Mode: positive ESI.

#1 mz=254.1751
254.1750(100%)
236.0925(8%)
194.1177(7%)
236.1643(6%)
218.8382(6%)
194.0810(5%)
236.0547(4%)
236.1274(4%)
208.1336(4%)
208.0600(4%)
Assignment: Tentative composition C14H24NO3+. Elutes at 1.5 min.

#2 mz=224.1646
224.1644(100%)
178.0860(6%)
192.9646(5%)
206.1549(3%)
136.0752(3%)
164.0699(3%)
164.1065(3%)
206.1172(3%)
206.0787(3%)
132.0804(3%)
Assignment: Likely formula C13H21NO2 ([M+H]+, ion C13H22NO2+). Elutes at 1.4 min.

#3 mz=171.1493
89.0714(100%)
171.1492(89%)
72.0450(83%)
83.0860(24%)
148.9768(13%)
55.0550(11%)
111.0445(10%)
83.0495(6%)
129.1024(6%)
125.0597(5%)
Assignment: Likely formula C9H18N2O ([M+H]+, ion C9H19N2O+). Elutes at 1.5 min.
Chance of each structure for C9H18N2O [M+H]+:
- 14% 3-Cyclohexyl-1,1-dimethylurea, CN(C)C(=O)NC1CCCCC1
- 86% something else
Peak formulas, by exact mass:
- 55.0550: C4H7+
- 72.0450: C3H6NO+ loss of C6H13N
- 83.0495: C5H7O+ loss of C4H12N2
- 83.0860: C6H11+ loss of C3H8N2O
- 89.0714: C3H9N2O+ loss of C6H10
- 129.1024: C6H13N2O+ loss of C3H6
- 171.1492: precursor

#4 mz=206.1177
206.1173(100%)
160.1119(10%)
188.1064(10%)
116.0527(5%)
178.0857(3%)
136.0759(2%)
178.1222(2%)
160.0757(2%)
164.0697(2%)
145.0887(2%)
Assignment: The ion is C12H16NO2+. Elutes at 1.4 min.

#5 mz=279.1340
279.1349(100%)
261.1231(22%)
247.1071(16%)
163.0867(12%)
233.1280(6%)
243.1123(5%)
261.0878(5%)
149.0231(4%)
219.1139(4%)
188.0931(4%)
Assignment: Likely formula C14H18N2O4 ([M+H]+, ion C14H19N2O4+). Elutes at 1.5 min.
Peak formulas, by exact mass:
- 149.0231: C8H5O3+
- 163.0867: C9H11N2O+
- 188.0931: C8H14NO4+ loss of C6H5N
- 219.1139: C12H15N2O2+ loss of C2H4O2
- 261.1231: C14H17N2O3+ loss of H2O
- 279.1349: precursor

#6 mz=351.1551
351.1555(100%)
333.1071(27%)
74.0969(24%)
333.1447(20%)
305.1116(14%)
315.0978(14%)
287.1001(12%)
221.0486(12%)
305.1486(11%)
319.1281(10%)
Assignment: Tentative composition C17H23N2O6+. This ion alone may not settle the call. Elutes at 1.5 min.

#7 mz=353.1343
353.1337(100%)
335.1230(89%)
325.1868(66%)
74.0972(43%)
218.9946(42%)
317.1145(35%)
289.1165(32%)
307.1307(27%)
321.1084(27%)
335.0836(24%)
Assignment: Tentative composition C16H21N2O7+. Elutes at 1.5 min.

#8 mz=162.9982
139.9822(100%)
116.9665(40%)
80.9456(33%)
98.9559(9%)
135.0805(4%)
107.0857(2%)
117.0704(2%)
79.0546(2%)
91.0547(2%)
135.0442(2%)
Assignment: Likely inorganic or metal-containing ion. Elutes at 1.5 min.

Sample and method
Source given for the study: environmental samples
Acquired on: Q Exactive HF
Preparation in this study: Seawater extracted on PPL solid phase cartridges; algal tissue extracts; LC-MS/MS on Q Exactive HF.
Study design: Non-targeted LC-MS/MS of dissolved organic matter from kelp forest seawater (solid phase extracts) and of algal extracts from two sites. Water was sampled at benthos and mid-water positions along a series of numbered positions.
Material: seawater dissolved organic matter
Water position: Mid_water
Extract: PPL solid phase extraction
Setting: kelp forest site 2
Dataset: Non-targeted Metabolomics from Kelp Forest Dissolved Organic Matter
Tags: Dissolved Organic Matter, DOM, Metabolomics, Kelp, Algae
